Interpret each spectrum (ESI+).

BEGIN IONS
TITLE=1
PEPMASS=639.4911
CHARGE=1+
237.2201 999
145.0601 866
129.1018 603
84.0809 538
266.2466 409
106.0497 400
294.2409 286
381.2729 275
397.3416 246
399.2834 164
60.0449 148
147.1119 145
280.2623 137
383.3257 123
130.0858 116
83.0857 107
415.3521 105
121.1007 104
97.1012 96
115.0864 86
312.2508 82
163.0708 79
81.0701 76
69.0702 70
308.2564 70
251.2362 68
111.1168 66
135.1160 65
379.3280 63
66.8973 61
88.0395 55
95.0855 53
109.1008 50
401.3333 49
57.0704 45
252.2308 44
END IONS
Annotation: Ion C36H67N2O7+, likely [M+H]+ of C36H66N2O7; structure open. Likely class: Carboxylic acids and derivatives. Confidence 0.99. Elutes at 1507 s.
Chance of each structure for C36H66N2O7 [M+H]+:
- 21% CC(C)CCCCCCCC=CCCC(=O)OC(CCCCCCCCCCC(C)C)CC(=O)NCC(=O)NC(CO)C(=O)O
- 14% CCCCCC=CCCCCCCCC(=O)OC(CCCCCCCC)CCCCCCC(=O)NCC(=O)NC(CO)C(=O)O
- 4% CCCCCCC=CCCCCCCCC(=O)OC(CCCCCCC)CCCCCCC(=O)NCC(=O)NC(CO)C(=O)O
- 61% something else
Peaks:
- m/z 415.3521 C23H47N2O4+
- m/z 399.2834 C21H39N2O5+
- m/z 397.3416 C23H45N2O3+
- m/z 383.3257 C22H43N2O3+
- m/z 381.2729 C21H37N2O4+
- m/z 294.2409 C18H32NO2+
- m/z 280.2623 C18H34NO+
- m/z 266.2466 C17H32NO+
- m/z 252.2308 C16H30NO+
- m/z 251.2362 C17H31O+
- m/z 237.2201 C16H29O+
- m/z 163.0708 C5H11N2O4+
- m/z 147.1119 C6H15N2O2+
- m/z 145.0601 C5H9N2O3+
- m/z 135.1160 C10H15+
- m/z 130.0858 C6H12NO2+
- m/z 129.1018 C6H13N2O+
- m/z 121.1007 C9H13+
- m/z 115.0864 C5H11N2O+
- m/z 111.1168 C8H15+
- m/z 109.1008 C8H13+
- m/z 106.0497 C3H8NO3+
- m/z 97.1012 C7H13+
- m/z 95.0855 C7H11+
- m/z 88.0395 C3H6NO2+
- m/z 84.0809 C5H10N+
- m/z 83.0857 C6H11+
- m/z 81.0701 C6H9+
- m/z 69.0702 C5H9+
- m/z 60.0449 C2H6NO+
- m/z 57.0704 C4H9+

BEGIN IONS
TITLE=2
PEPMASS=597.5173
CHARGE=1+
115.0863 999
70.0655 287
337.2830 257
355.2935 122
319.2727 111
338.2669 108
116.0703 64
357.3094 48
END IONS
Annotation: Ion C35H69N2O5+, likely [M+H]+ of C35H68N2O5; structure open. Likely class: Carboxylic acids and derivatives. Confidence 0.99. Elutes at 1493 s.
Chance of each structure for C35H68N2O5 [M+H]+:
- 10% CCCCCCCCCCCCC(CC(=O)NC(CCCN)C(=O)O)OC(=O)CCCCCCCCCCCC(C)C (in silico)
- 5% CC(C)CCCCCCCCCCCC(=O)OC(CCCCCCCCCC(C)C)CC(=O)NC(CCCN)C(=O)O (in silico)
- 3% CCCCCCCCCCCCCCC(=O)OC(CCCCCCC)CCCCCCC(=O)NC(CCCN)C(=O)O
- 3% 5-amino-2-(9-undecanoyloxynonadecanoylamino)pentanoic acid, CCCCCCCCCCC(=O)OC(CCCCCCCCCC)CCCCCCCC(=O)NC(CCCN)C(=O)O
- 79% something else
Peaks:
- m/z 357.3094 C20H41N2O3+
- m/z 355.2935 C20H39N2O3+
- m/z 338.2669 C20H36NO3+
- m/z 337.2830 C20H37N2O2+
- m/z 319.2727 C20H35N2O+
- m/z 116.0703 C5H10NO2+
- m/z 115.0863 C5H11N2O+
- m/z 70.0655 C4H8N+

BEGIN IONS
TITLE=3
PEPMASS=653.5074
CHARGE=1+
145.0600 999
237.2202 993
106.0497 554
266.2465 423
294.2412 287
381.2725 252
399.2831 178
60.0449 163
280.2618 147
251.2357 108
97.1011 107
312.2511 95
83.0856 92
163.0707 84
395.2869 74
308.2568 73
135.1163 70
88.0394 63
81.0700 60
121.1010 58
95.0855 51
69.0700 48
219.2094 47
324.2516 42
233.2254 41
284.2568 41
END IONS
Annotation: Ion C37H69N2O7+, likely [M+H]+ of C37H68N2O7; structure open. Likely class: Carboxylic acids and derivatives. Confidence 1.00. Elutes at 1504 s.
Chance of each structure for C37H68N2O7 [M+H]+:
- 20% CC(C)CCCCCCCC=CCCC(=O)OC(CCCCCCCCCCCC(C)C)CC(=O)NCC(=O)NC(CO)C(=O)O
- 16% CCCCCCC=CCCCCCCCC(=O)OC(CCCCCCCC)CCCCCCC(=O)NCC(=O)NC(CO)C(=O)O
- 64% something else
Peaks:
- m/z 399.2831 C21H39N2O5+
- m/z 381.2725 C21H37N2O4+
- m/z 324.2516 C19H34NO3+
- m/z 308.2568 C19H34NO2+
- m/z 294.2412 C18H32NO2+
- m/z 284.2568 C17H34NO2+
- m/z 280.2618 C18H34NO+
- m/z 266.2465 C17H32NO+
- m/z 251.2357 C17H31O+
- m/z 237.2202 C16H29O+
- m/z 233.2254 C17H29+
- m/z 219.2094 C16H27+
- m/z 163.0707 C5H11N2O4+
- m/z 145.0600 C5H9N2O3+
- m/z 135.1163 C10H15+
- m/z 121.1010 C9H13+
- m/z 106.0497 C3H8NO3+
- m/z 97.1011 C7H13+
- m/z 95.0855 C7H11+
- m/z 88.0394 C3H6NO2+
- m/z 83.0856 C6H11+
- m/z 81.0700 C6H9+
- m/z 69.0700 C5H9+
- m/z 60.0449 C2H6NO+

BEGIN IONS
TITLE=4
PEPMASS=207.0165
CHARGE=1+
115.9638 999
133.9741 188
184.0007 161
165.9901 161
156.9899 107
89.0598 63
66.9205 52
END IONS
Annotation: Reads as inorganic or metal-containing ion. Confidence 0.80. Elutes at 1507 s.

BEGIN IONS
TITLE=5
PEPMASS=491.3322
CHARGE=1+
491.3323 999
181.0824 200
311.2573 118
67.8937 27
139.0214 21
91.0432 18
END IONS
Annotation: Best ion formula, uncertain: C27H48NaO6+. Elutes at 1500 s.
Peaks:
- m/z 491.3323 C27H48NaO6+ (precursor)
- m/z 311.2573 C19H35O3+
- m/z 181.0824 C8H14NaO3+

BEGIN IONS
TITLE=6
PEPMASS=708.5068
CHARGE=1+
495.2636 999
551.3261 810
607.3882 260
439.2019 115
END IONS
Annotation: Formula candidates: C46H66N3O3+, score 0.22. Elutes at 1497 s.

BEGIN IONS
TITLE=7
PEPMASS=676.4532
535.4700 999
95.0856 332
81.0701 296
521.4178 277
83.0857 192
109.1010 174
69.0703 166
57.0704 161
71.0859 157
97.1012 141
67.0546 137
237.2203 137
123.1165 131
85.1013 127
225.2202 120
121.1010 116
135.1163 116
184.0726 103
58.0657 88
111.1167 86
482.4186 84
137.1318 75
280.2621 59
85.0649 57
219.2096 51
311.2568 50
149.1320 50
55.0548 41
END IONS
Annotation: Formula candidates: C35H67NO9P+, score 0.16. By mass alone: 137.1318 C10H17+, 135.1163 C10H15+, 123.1165 C9H15+, 121.1010 C9H13+, 111.1167 C8H15+, 109.1010 C8H13+, 97.1012 C7H13+, 95.0856 C7H11+, 85.1013 C6H13+, 85.0649 C5H9O+, 83.0857 C6H11+, 81.0701 C6H9+, 71.0859 C5H11+, 69.0703 C5H9+, 67.0546 C5H7+, 58.0657 C3H8N+, 57.0704 C4H9+. Elutes at 1519 s.

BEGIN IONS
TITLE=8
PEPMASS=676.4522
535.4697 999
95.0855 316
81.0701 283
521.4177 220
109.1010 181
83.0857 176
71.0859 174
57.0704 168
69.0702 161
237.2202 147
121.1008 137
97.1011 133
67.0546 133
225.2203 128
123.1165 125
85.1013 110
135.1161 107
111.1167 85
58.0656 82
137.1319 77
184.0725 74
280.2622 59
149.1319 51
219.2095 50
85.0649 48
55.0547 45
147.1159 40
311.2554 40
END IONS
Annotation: Formula candidates: C35H67NO9P+, score 0.54. If C35H67NO9P+: main product ions: 535.4697 C34H63O4+, 521.4177 C32H57O5+, 280.2622 C18H34NO+, 237.2202 C16H29O+, 225.2203 C15H29O+, 219.2095 C16H27+, 184.0725 C5H15NO4P+, 149.1319 C11H17+, 147.1159 C11H15+, 137.1319 C10H17+, 135.1161 C10H15+, 123.1165 C9H15+, 121.1008 C9H13+, 111.1167 C8H15+, 109.1010 C8H13+, 97.1011 C7H13+, 95.0855 C7H11+, 85.1013 C6H13+, 85.0649 C5H9O+, 83.0857 C6H11+, 81.0701 C6H9+, 71.0859 C5H11+, 69.0702 C5H9+, 67.0546 C5H7+, 58.0656 C3H8N+, 57.0704 C4H9+, 55.0547 C4H7+. Elutes at 1493 s.

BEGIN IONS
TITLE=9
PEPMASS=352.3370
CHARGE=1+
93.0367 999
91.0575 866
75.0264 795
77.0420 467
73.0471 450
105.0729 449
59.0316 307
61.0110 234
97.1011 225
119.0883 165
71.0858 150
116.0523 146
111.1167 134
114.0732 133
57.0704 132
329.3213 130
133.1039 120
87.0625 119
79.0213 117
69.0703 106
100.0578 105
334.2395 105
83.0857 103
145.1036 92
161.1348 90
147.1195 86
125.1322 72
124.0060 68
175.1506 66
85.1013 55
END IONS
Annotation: By mass alone: 125.1322 C9H17+, 111.1167 C8H15+, 97.1011 C7H13+, 85.1013 C6H13+, 83.0857 C6H11+, 71.0858 C5H11+, 69.0703 C5H9+, 57.0704 C4H9+. Elutes at 1509 s.

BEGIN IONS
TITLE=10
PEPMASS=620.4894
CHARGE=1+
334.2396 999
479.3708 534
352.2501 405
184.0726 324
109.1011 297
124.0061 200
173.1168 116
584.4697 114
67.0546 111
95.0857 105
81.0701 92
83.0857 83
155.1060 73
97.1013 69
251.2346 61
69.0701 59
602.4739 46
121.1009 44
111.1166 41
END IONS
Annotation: Formula candidates: C34H70NO6S+, score 0.22. Precursor loses 2 H2O to 584.4697. By mass alone: 109.1011 C8H13+, 97.1013 C7H13+, 95.0857 C7H11+, 83.0857 C6H11+, 81.0701 C6H9+, 69.0701 C5H9+, 67.0546 C5H7+. Elutes at 1511 s.

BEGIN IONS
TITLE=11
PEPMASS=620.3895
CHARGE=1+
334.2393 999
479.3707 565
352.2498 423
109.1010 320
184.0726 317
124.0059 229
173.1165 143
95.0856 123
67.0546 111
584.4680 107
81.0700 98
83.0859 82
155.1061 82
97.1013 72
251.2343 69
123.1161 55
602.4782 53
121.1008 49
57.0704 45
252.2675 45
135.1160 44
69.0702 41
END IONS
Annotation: The ion is C31H59NO9P+. This scan alone may not settle the call. Elutes at 1488 s.

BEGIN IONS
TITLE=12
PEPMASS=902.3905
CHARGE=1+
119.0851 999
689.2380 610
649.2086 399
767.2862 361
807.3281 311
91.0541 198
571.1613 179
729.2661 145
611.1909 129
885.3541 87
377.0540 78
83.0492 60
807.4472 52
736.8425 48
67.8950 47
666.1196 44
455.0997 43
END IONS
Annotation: Best ion formula, uncertain: C53H62NO8P2+. Another ion of the same compound would help confirm this. Confidence 0.66. Elutes at 1492 s.
Peaks:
- m/z 767.2862 C44H49O8P2+
- m/z 611.1909 C39H33O3P2+
- m/z 377.0540 C14H19O8P2+
- m/z 119.0851 C9H11+
- m/z 91.0541 C7H7+
- m/z 83.0492 C5H7O+

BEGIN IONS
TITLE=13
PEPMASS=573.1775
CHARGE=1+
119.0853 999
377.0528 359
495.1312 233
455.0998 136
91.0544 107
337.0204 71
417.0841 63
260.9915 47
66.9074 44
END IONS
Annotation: Precursor loses C6H6 to 495.1312. By mass alone: 119.0853 C9H11+, 91.0544 C7H7+. Elutes at 1496 s.

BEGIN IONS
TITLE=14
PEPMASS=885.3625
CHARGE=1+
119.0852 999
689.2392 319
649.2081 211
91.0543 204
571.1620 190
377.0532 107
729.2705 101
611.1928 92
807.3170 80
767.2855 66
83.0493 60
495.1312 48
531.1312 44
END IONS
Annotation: Tentatively CC(C)(c1ccccc1)c1ccc(OP2(=O)OCC3(CO2)COP(=O)(Oc2ccc(C(C)(C)c4ccccc4)cc2C(C)(C)c2ccccc2)OC3)c(C(C)(C)c2ccccc2)c1 (C53H58O8P2, [M+H]+). Confidence 0.58. Elutes at 1495 s.
Chance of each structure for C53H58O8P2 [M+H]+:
- 58% CC(C)(c1ccccc1)c1ccc(OP2(=O)OCC3(CO2)COP(=O)(Oc2ccc(C(C)(C)c4ccccc4)cc2C(C)(C)c2ccccc2)OC3)c(C(C)(C)c2ccccc2)c1
- 42% something else
Peaks:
- m/z 807.3170 C47H53O8P2+ loss of C6H6
- m/z 729.2705 C41H47O8P2+
- m/z 689.2392 C38H43O8P2+
- m/z 649.2081 C35H39O8P2+
- m/z 611.1928 C32H37O8P2+
- m/z 571.1620 C29H33O8P2+
- m/z 531.1312 C26H29O8P2+
- m/z 495.1312 C23H29O8P2+
- m/z 377.0532 C14H19O8P2+
- m/z 119.0852 C9H11+
- m/z 91.0543 C7H7+
- m/z 83.0493 C5H7O+

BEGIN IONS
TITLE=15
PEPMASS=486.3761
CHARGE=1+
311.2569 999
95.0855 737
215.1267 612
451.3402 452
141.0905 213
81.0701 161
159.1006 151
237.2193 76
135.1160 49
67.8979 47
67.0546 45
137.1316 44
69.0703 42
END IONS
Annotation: Ion C27H52NO6+, likely [M+NH4]+ of C27H48O6; structure open. Likely class: Glycerolipids. Confidence 0.97. Elutes at 1486 s.
Peaks:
- m/z 451.3402 C27H47O5+ loss of H2O + NH3
- m/z 311.2569 C19H35O3+
- m/z 215.1267 C11H19O4+
- m/z 159.1006 C8H15O3+
- m/z 141.0905 C8H13O2+
- m/z 137.1316 C10H17+
- m/z 135.1160 C10H15+
- m/z 95.0855 C7H11+
- m/z 81.0701 C6H9+
- m/z 69.0703 C5H9+
- m/z 67.0546 C5H7+

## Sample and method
Organism or sample type: Pseudoalteromonas denitrificans
MS platform: Q Exactive Plus
Preparation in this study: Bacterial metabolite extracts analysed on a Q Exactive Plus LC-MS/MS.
Material: bacterial metabolite extract
Setting: Wadden Sea isolate
Project: microbeMASST submission MPI Bremen
MassIVE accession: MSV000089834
